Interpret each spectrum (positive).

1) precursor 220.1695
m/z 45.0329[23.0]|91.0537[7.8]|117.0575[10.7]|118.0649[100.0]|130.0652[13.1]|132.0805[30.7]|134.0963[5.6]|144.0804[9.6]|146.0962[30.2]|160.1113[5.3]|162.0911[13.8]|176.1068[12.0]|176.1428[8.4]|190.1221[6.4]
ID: C14H22NO+; most likely C14H21NO as [M+H]+. No structure assigned. Confidence 0.75. RT = 82 s

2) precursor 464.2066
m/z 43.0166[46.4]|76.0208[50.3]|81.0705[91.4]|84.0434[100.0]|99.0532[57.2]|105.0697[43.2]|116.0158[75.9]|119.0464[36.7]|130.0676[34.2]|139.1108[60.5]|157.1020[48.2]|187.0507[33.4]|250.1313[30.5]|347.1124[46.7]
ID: C19H34N3O8S+; most likely C19H33N3O8S as [M+H]+. No structure assigned. This scan alone may not settle the call. Confidence 0.71. RT = 83 s.
Possible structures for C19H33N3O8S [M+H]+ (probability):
- GSHNA, CCCCCC1OC(O)CC1SCC(NC(=O)CCC(N)C(=O)O)C(=O)NCC(=O)O: 0.16
- CCCCCC(=O)C(CCO)SCC(NC(=O)CCC(N)C(=O)O)C(=O)NCC(=O)O: 0.04
- none of these: 0.80

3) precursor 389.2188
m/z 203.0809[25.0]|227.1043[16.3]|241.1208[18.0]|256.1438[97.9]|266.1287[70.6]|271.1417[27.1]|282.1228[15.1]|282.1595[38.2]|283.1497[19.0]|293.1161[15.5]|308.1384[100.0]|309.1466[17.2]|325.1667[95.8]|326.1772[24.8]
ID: Formula candidates: C20H29N4O4+, score 0.38. RT = 83 s

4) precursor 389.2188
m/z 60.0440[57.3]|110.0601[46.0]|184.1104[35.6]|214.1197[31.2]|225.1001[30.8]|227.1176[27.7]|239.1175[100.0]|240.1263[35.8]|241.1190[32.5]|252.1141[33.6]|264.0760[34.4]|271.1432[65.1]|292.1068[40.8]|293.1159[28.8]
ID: Small ions: 110.0601 C6H8NO+, 60.0440 C2H6NO+. RT = 83 s

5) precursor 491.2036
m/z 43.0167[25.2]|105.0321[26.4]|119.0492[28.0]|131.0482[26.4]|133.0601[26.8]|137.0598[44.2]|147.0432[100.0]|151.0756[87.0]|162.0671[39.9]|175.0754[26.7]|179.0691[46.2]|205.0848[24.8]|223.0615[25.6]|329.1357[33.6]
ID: Small ions: 151.0756 C9H11O2+, 137.0598 C8H9O2+. RT = 83 s

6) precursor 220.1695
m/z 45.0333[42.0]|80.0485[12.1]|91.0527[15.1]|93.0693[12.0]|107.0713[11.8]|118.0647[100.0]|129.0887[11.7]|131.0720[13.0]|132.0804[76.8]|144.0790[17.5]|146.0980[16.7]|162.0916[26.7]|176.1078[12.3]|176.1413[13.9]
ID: C14H22NO+; most likely C14H21NO as [M+H]+. No structure assigned. Confidence 0.71. RT = 86 s

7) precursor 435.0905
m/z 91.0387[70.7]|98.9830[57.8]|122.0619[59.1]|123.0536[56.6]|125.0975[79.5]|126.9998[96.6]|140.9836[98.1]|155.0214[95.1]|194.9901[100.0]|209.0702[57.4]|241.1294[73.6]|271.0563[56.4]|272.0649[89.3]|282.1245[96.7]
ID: Best ion formula, uncertain: C18H20NaO11+. This scan alone may not settle the call. RT = 88 s

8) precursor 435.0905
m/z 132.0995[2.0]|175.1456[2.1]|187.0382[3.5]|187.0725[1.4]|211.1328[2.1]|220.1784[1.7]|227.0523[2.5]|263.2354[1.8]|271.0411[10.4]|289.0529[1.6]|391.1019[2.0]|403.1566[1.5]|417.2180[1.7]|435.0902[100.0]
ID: Best ion formula, uncertain: C18H20NaO11+. RT = 90 s

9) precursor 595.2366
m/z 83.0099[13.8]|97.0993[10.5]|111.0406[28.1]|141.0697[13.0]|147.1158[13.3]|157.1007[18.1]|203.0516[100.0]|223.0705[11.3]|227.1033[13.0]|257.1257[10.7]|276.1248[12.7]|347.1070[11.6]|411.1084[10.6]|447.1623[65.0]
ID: Best ion formula, uncertain: C27H40NaO13+. Confidence 0.87. RT = 90 s

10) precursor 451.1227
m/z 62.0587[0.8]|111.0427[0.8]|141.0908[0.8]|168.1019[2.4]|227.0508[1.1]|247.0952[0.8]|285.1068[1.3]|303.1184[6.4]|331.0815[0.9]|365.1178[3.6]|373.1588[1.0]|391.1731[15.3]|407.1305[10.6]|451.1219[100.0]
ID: Mass differences fit CO2 to 407.1305. Ion formula C19H24NaO11+; adduct and structure open. This scan alone may not settle the call. RT = 90 s

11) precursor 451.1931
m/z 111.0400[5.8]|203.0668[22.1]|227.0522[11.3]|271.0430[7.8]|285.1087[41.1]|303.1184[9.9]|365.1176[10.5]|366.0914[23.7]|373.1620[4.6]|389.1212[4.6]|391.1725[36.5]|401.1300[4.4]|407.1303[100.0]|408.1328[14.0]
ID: Best ion formula, uncertain: C21H32NaO9+. This scan alone may not settle the call. Confidence 0.74. RT = 91 s

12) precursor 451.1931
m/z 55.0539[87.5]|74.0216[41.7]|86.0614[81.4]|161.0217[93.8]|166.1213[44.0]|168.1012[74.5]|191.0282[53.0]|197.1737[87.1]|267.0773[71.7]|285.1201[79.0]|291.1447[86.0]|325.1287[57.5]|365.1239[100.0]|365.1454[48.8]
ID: Best ion formula, uncertain: C21H32NaO9+. This scan alone may not settle the call. RT = 91 s

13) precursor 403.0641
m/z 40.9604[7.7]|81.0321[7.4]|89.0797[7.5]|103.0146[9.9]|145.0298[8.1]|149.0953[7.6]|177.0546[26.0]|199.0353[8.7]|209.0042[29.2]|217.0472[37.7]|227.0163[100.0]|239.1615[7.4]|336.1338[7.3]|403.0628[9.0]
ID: Best ion formula, uncertain: C17H16NaO10+. Confidence 0.50. RT = 92 s

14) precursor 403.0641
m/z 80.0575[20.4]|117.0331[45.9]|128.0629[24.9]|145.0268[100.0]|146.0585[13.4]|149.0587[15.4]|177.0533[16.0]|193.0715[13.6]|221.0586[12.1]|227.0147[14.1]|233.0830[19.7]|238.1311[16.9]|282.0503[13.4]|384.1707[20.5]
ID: Ion formula C17H16NaO10+; adduct and structure open. This scan alone may not settle the call. RT = 93 s

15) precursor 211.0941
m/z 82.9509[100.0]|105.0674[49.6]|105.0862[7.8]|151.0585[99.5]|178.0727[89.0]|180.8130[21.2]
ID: Best ion formula, uncertain: C9H16NaO4+. This scan alone may not settle the call. Much of the strong signal is not assigned to this ion. RT = 93 s

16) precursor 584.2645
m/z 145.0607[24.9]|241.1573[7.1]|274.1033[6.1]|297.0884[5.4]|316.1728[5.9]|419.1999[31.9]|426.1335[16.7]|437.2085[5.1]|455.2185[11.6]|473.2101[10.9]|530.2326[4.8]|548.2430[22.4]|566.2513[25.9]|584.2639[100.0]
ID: Mass differences fit H2O to 566.2513, 2 H2O to 548.2430, 3 H2O to 530.2326. Small ions: 145.0607 C5H9N2O3+. RT = 95 s

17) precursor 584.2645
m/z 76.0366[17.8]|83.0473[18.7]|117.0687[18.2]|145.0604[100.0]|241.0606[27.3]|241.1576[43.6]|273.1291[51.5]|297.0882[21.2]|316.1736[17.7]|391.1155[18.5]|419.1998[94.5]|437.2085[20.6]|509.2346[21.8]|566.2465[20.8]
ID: Small ions: 145.0604 C5H9N2O3+. RT = 96 s

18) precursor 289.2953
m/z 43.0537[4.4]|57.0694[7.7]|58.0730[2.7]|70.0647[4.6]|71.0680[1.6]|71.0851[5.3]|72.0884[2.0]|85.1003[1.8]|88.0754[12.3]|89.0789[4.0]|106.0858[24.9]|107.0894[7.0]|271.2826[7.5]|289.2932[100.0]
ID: Small ions: 88.0754 C4H10NO+, 71.0851 C5H11+, 70.0647 C4H8N+, 57.0694 C4H9+, 43.0537 C3H7+. RT = 98 s

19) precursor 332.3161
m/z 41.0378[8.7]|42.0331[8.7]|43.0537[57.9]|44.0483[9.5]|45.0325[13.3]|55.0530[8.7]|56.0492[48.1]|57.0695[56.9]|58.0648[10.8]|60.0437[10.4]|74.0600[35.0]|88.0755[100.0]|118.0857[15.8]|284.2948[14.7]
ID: C19H42NO3+; most likely C19H41NO3 as [M+H]+. No structure assigned. Likely class: Organonitrogen compounds. Confidence 0.86. RT = 108 s.
Possible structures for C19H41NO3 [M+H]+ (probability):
- CCCCCCCCCCCCCCC[N+]([O-])(CCO)CCO (in silico): 0.16
- none of these: 0.84

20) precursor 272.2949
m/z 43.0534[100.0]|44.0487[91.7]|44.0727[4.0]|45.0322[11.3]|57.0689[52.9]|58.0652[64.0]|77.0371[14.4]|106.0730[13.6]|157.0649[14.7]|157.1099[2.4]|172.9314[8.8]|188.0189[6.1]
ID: C17H38NO+; most likely C17H37NO as [M+H]+. No structure assigned. Confidence 0.73. RT = 109 s

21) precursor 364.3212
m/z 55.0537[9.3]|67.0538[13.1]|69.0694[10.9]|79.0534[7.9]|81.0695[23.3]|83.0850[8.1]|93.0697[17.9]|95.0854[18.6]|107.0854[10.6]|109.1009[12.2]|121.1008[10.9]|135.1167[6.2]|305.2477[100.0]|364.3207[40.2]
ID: Mass differences fit C3H9N to 305.2477. C23H42NO2+; most likely C23H42NO2 as [M]+. No structure assigned. Likely class: Organonitrogen compounds. Confidence 0.85. RT = 110 s

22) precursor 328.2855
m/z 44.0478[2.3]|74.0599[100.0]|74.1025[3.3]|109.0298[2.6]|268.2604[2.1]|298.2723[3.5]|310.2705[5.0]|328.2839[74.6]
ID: C19H38NO3+; most likely C19H37NO3 as [M+H]+. No structure assigned. This scan alone may not settle the call. Confidence 0.88. RT = 112 s

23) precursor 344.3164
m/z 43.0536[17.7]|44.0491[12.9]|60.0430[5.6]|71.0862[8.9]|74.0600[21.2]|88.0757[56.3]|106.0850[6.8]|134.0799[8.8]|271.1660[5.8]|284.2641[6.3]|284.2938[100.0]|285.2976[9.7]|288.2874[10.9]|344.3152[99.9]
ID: Mass differences fit C2H4O2 to 284.2938. C20H42NO3+; most likely C20H41NO3 as [M+H]+. No structure assigned. Confidence 0.89. RT = 114 s

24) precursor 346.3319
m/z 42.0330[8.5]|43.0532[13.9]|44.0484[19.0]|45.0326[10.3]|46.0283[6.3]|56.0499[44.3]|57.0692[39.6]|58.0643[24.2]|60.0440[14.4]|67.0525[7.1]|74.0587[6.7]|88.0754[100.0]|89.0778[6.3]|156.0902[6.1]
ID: C20H44NO3+; most likely C20H43NO3 as [M+H]+. No structure assigned. Confidence 0.73. RT = 114 s

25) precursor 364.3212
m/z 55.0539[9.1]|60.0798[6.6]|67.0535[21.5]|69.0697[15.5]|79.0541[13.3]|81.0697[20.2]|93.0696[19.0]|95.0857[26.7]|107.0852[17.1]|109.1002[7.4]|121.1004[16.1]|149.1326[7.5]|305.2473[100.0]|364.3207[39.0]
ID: Mass differences fit C3H9N to 305.2473. C23H42NO2+; most likely C23H42NO2 as [M]+. No structure assigned. Likely class: Organonitrogen compounds. Confidence 0.84. RT = 115 s

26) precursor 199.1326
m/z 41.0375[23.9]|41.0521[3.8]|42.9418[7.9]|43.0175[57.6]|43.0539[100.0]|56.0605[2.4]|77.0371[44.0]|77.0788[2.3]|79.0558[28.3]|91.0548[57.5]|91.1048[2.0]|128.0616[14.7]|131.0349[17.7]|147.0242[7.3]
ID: C11H19O3+; most likely C11H18O3 as [M+H]+. No structure assigned. This scan alone may not settle the call. Confidence 0.85. RT = 116 s

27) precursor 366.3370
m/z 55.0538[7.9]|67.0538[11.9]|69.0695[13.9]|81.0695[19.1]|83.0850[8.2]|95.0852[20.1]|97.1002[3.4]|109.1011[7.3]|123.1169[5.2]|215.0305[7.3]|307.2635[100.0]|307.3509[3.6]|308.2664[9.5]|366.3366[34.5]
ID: Mass differences fit C3H9N to 307.2635. A weak lead: FA 18:2 ester of choline, C23H44NO2, [M]+. Confidence 0.64. RT = 118 s

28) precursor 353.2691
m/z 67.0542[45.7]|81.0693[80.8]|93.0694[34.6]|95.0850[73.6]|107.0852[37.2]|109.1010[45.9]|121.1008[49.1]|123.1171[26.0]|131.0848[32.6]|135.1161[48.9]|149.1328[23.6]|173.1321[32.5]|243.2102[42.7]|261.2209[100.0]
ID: A weak lead: MG 18:3, C21H36O4, [M+H]+. Confidence 0.57. RT = 118 s

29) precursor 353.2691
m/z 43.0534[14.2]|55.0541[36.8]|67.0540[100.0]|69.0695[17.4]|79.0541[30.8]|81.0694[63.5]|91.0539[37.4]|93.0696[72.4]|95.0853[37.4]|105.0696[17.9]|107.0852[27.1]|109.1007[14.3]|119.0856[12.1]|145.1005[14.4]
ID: Likely the lipid MG 18:3 (C21H36O4, [M+H]+). Confidence 0.78. RT = 119 s

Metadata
Sample origin: Thapsia garganica
Preparation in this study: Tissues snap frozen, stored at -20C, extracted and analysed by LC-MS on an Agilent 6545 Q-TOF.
Dataset: Thapsia Chemical Defense
Tags: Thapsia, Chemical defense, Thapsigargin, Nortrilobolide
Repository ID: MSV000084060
